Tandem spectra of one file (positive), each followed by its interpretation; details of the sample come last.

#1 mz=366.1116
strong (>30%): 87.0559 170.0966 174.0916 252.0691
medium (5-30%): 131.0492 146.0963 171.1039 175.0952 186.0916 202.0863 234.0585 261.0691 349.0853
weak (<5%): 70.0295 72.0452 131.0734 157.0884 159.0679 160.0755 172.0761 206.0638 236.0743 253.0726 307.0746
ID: Probably not a sample metabolite as such: calcium adduct ion, CaC12H25N3O5Cl+. Estimated probability 0.50. RT = 529 s

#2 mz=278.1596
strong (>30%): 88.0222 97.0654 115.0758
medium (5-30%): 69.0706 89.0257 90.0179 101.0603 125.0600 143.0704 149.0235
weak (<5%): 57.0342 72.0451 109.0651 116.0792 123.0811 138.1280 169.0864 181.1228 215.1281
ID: Ion C12H24NO6+, likely [M+NH4]+ of C12H20O6; structure open. Estimated probability 0.85. RT = 531 s.
Annotated peaks: 69.0706: C5H9+; 97.0654: C6H9O+; 101.0603: C5H9O2+; 115.0758: C6H11O2+; 125.0600: C7H9O2+; 143.0704: C7H11O3+; 149.0235: C8H5O3+; 181.1228: C11H17O2+ (CH7NO4 lost)

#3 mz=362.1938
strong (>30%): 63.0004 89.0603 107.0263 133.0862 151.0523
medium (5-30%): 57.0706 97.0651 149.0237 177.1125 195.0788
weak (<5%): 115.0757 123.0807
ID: [M+NH4]+ of C14H29ClO7; best candidate, uncertain: OCCOCCOCCOCCOCCOCCOCCCl. Likely class: Organooxygen compounds. Estimated probability 0.59. RT = 534 s.
Chance of each structure for C14H29ClO7 [M+NH4]+: OCCOCCOCCOCCOCCOCCOCCCl: 0.59; not listed: 0.41
Annotated peaks: 57.0706: C4H9+; 63.0004: C2H4Cl+; 89.0603: C4H9O2+; 97.0651: C6H9O+; 107.0263: C4H8ClO+; 133.0862: C6H13O3+; 151.0523: C6H12ClO2+; 177.1125: C8H17O4+; 195.0788: C8H16ClO3+

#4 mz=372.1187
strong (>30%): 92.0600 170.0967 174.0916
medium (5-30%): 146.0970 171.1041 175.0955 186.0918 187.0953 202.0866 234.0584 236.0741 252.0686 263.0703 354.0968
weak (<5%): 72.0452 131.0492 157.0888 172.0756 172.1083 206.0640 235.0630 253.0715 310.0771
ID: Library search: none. Formula: undetermined. Small ions: 174.0916 C11H12NO+, 146.0970 C10H12N+. RT = 545 s

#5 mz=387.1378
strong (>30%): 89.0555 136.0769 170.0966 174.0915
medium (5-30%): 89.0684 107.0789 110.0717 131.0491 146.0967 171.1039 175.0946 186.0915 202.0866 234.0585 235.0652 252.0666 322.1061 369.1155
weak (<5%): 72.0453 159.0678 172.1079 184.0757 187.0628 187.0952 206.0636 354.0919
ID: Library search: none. Formula: undetermined. Small ions: 146.0967 C10H12N+, 110.0717 C5H8N3+. RT = 551 s

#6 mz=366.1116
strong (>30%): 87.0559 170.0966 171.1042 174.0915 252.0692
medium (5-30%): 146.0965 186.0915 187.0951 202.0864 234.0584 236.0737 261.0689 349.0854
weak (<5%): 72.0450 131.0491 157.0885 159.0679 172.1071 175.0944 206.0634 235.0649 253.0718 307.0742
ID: Probably not a sample metabolite as such: calcium adduct ion, CaC12H25N3O5Cl+. Estimated probability 0.50. RT = 552 s

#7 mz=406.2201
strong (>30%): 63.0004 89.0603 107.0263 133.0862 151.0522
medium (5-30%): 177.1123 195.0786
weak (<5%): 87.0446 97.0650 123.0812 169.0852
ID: Likely OCCOCCOCCOCCOCCOCCOCCOCCCl (C16H33ClO8, [M+NH4]+). Estimated probability 0.74. RT = 557 s.
Chance of each structure for C16H33ClO8 [M+NH4]+: OCCOCCOCCOCCOCCOCCOCCOCCCl: 0.74; not listed: 0.26
Annotated peaks: 63.0004: C2H4Cl+; 89.0603: C4H9O2+ (*CCOCCO); 107.0263: C4H8ClO+ (*CCOCCCl); 133.0862: C6H13O3+ (*CCOCCOCCO); 151.0522: C6H12ClO2+ (*CCOCCOCCCl); 177.1123: C8H17O4+ (*CCOCCOCCOCCO); 195.0786: C8H16ClO3+ (*CCOCCOCCOCCCl)

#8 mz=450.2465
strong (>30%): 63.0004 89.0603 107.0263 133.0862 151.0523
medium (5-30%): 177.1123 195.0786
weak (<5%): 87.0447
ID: [M+NH4]+ of C18H37ClO9; best candidate, uncertain: OCCOCCOCCOCCOCCOCCOCCOCCOCCCl. Estimated probability 0.67. RT = 559 s.
Chance of each structure for C18H37ClO9 [M+NH4]+: OCCOCCOCCOCCOCCOCCOCCOCCOCCCl: 0.67; not listed: 0.33
Annotated peaks: 63.0004: C2H4Cl+; 87.0447: C4H7O2+; 89.0603: C4H9O2+; 107.0263: C4H8ClO+; 133.0862: C6H13O3+; 151.0523: C6H12ClO2+; 177.1123: C8H17O4+; 195.0786: C8H16ClO3+

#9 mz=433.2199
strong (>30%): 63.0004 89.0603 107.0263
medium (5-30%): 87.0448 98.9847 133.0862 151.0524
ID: Ion C18H38ClO9+, likely [M+H]+ of C18H37ClO9; structure open. Estimated probability 0.73. RT = 567 s.
Chance of each structure for C18H37ClO9 [M+H]+: OCCOCCOCCOCCOCCOCCOCCOCCOCCCl: 0.46; not listed: 0.54
Annotated peaks: 63.0004: C2H4Cl+; 87.0448: C4H7O2+; 89.0603: C4H9O2+; 98.9847: CH4ClO3+; 107.0263: C4H8ClO+; 133.0862: C6H13O3+; 151.0524: C6H12ClO2+

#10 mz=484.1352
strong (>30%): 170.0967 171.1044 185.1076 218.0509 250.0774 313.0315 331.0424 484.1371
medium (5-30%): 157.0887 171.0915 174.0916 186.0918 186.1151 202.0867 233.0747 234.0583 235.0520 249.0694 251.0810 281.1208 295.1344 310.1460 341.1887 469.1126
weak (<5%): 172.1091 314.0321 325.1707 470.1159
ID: [M+H]+ of C24H25N3O4S2; best candidate, uncertain: CN(C)c1cccc2c(S(=O)(=O)NS(=O)(=O)c3cccc4c(N(C)C)cccc34)cccc12. Estimated probability 0.56. RT = 579 s.
Chance of each structure for C24H25N3O4S2 [M+H]+: CN(C)c1cccc2c(S(=O)(=O)NS(=O)(=O)c3cccc4c(N(C)C)cccc34)cccc12: 0.56; not listed: 0.44
Annotated peaks: 174.0916: C11H12NO+; 185.1076: C12H13N2+; 186.0918: C12H12NO+; 202.0867: C12H12NO2+; 218.0509: C11H10N2OS+•; 233.0747: C12H13N2OS+; 249.0694: C12H13N2O2S+; 250.0774: C12H14N2O2S+•; 295.1344: C19H19O3+; 310.1460: C19H20NO3+; 313.0315: C12H13N2O4S2+; 484.1371: precursor

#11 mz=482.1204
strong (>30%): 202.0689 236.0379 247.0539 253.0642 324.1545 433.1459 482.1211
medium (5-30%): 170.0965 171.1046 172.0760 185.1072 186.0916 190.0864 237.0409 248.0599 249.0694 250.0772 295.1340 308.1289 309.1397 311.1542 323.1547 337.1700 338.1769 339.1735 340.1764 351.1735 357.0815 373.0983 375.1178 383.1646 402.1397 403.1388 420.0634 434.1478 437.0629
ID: Ion C24H24N3O4S2+, likely [M+H]+ of C24H23N3O4S2; structure open. Estimated probability 0.71. RT = 580 s.
Annotated peaks: 172.0760: C11H10NO+; 185.1072: C12H13N2+; 186.0916: C12H12NO+; 190.0864: C11H12NO2+; 202.0689: C12H12NS+; 247.0539: C12H11N2O2S+; 249.0694: C12H13N2O2S+; 250.0772: C12H14N2O2S+•; 295.1340: C19H19O3+; 308.1289: C19H18NO3+; 309.1397: C22H17N2+; 323.1547: C23H19N2+; 339.1735: C23H21N3+•; 357.0815: C14H19N3O4S2+•; 375.1178: C22H19N2O2S+; 433.1459: C24H23N3O3S+•; 437.0629: C22H17N2O4S2+ (C2H7N lost); 482.1211: precursor

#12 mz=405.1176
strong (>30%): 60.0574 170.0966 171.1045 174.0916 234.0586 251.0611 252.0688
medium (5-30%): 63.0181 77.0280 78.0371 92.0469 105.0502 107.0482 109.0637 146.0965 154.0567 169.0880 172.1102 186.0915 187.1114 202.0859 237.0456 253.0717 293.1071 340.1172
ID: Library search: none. Formula: undetermined. Small ions: 174.0916 C11H12NO+. RT = 594 s

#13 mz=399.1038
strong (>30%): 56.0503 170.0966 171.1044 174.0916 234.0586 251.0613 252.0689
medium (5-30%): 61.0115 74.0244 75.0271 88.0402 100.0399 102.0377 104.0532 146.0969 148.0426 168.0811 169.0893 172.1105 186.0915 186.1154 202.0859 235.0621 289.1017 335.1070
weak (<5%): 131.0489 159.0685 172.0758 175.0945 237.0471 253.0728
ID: [M+H]+ of C17H22N2O5S2; a weak lead is CN(C)c1cccc2c(S(=O)(=O)NC(CCS(C)=O)C(=O)O)cccc12 or something close to it. Estimated probability 0.51. RT = 596 s.
Chance of each structure for C17H22N2O5S2 [M+H]+: CN(C)c1cccc2c(S(=O)(=O)NC(CCS(C)=O)C(=O)O)cccc12: 0.33; not listed: 0.67
Annotated peaks: 56.0503: C3H6N+; 61.0115: C2H5S+; 74.0244: C2H4NO2+; 75.0271: C3H7S+; 88.0402: C3H6NO2+; 100.0399: C4H6NO2+; 102.0377: C4H8NS+; 104.0532: C4H10NS+; 131.0489: C9H7O+; 146.0969: C10H12N+; 148.0426: C5H10NO2S+; 168.0811: C12H10N+; 172.0758: C11H10NO+; 174.0916: C11H12NO+; 186.0915: C12H12NO+; 186.1154: C12H14N2+•; 234.0586: C12H12NO2S+; 251.0613: C12H13NO3S+•; 289.1017: C15H17N2O2S+; 335.1070: C16H19N2O4S+ (CH4OS lost)

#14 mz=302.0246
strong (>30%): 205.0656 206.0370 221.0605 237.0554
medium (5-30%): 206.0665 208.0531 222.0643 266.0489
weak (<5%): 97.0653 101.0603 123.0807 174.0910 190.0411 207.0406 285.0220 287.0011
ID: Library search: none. Formula candidates: C12H13ClNO4S+, score 0.32; C11H13NO5PS+, score 0.31. RT = 599 s

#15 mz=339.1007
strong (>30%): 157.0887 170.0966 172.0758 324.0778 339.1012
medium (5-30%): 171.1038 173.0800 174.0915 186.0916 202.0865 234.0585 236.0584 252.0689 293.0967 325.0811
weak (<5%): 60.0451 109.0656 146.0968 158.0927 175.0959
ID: [M+H]+ of C15H18N2O5S; best candidate, uncertain: CN(C)c1cccc2c(S(=O)(=O)NC(CO)C(=O)O)cccc12. Estimated probability 0.56. RT = 603 s.
Chance of each structure for C15H18N2O5S [M+H]+: CN(C)c1cccc2c(S(=O)(=O)NC(CO)C(=O)O)cccc12: 0.56; not listed: 0.44
Annotated peaks: 60.0451: C2H6NO+; 109.0656: C7H9O+; 146.0968: C10H12N+; 157.0887: C11H11N+•; 172.0758: C11H10NO+; 174.0915: C11H12NO+; 186.0916: C12H12NO+; 202.0865: C12H12NO2+; 234.0585: C12H12NO2S+; 236.0584: C14H8N2O2+•; 293.0967: C14H17N2O3S+ (CH2O2 lost); 339.1012: precursor

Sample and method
Source given for the study: environmental samples
Method: amino acid targeted analysis
Material: fracking fluid
Data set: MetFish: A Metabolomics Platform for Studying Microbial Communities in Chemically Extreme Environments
